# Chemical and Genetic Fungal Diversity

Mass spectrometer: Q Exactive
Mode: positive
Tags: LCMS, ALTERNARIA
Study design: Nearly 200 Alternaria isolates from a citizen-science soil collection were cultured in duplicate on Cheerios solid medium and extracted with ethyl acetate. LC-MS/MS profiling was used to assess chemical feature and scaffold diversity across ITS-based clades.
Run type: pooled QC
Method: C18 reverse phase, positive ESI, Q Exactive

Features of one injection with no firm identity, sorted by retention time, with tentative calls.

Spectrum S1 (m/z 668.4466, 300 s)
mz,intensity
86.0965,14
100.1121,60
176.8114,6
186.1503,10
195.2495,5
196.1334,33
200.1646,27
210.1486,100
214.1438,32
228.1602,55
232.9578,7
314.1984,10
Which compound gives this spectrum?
[M+H]+ of C35H61N3O9; a weak lead is CCC(C)C1C(=O)OC(C(C)C)C(=O)N(C)C(CC(C)C)C(=O)OC(C(C)C)C(=O)N(C)C(C(C)C)C(=O)OC(C(C)C)C(=O)N1C or something close to it.
Peak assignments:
m/z 314.1984 C19H26N2O2+•
m/z 228.1602 C12H22NO3+
m/z 214.1438 C11H20NO3+
m/z 210.1486 C12H20NO2+
m/z 200.1646 C11H22NO2+
m/z 196.1334 C11H18NO2+
m/z 100.1121 C6H14N+
m/z 86.0965 C5H12N+
Ranked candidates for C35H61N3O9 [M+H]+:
Enniatin A1, CCC(C)C1C(=O)OC(C(C)C)C(=O)N(C)C(C(C)CC)C(=O)OC(C(C)C)C(=O)N(C)C(C(C)C)C(=O)OC(C(C)C)C(=O)N1C 0.30
CCC(C)C1C(=O)OC(C(C)C)C(=O)N(C)C(CC(C)C)C(=O)OC(C(C)C)C(=O)N(C)C(C(C)C)C(=O)OC(C(C)C)C(=O)N1C 0.07
Enniatin E, CCC(C)C1C(=O)OC(C(C)C)C(=O)N(C)C(C(C)C)C(=O)OC(C(C)C)C(=O)N(C)C(CC(C)C)C(=O)OC(C(C)C)C(=O)N1C 0.04
CCC(C)C1C(=O)OC(C(C)C)C(=O)N(C)C(C(C)C)C(=O)OC(C(C)C)C(=O)N(C)C(C(C)C)C(=O)OC(CC(C)C)C(=O)N1C 0.03
other 0.56

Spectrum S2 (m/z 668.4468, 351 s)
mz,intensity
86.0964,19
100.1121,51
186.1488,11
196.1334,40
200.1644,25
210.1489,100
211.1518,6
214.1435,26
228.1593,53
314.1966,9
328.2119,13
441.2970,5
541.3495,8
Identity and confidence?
[M+H]+ of C35H61N3O9; a weak lead is CCC(C)C1C(=O)OC(C(C)C)C(=O)N(C)C(CC(C)C)C(=O)OC(C(C)C)C(=O)N(C)C(C(C)C)C(=O)OC(C(C)C)C(=O)N1C or something close to it. Likely class: Peptidomimetics.
Peak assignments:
m/z 441.2970 C23H41N2O6+
m/z 328.2119 C17H30NO5+
m/z 314.1966 C16H28NO5+
m/z 228.1593 C12H22NO3+
m/z 214.1435 C11H20NO3+
m/z 210.1489 C12H20NO2+
m/z 200.1644 C11H22NO2+
m/z 196.1334 C11H18NO2+
m/z 186.1488 C10H20NO2+
m/z 100.1121 C6H14N+
m/z 86.0964 C5H12N+
Ranked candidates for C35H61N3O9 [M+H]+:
Enniatin A1, CCC(C)C1C(=O)OC(C(C)C)C(=O)N(C)C(C(C)CC)C(=O)OC(C(C)C)C(=O)N(C)C(C(C)C)C(=O)OC(C(C)C)C(=O)N1C 0.30
CCC(C)C1C(=O)OC(C(C)C)C(=O)N(C)C(CC(C)C)C(=O)OC(C(C)C)C(=O)N(C)C(C(C)C)C(=O)OC(C(C)C)C(=O)N1C 0.07
Enniatin E, CCC(C)C1C(=O)OC(C(C)C)C(=O)N(C)C(C(C)C)C(=O)OC(C(C)C)C(=O)N(C)C(CC(C)C)C(=O)OC(C(C)C)C(=O)N1C 0.04
CCC(C)C1C(=O)OC(C(C)C)C(=O)N(C)C(C(C)C)C(=O)OC(C(C)C)C(=O)N(C)C(C(C)C)C(=O)OC(CC(C)C)C(=O)N1C 0.03
other 0.56

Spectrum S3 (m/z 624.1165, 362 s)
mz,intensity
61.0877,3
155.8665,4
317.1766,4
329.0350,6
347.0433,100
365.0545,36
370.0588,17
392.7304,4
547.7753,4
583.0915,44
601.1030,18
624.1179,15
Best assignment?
Tentative formulas, best first: C24H27NNaO17+ (score 0.37, explains 73%).
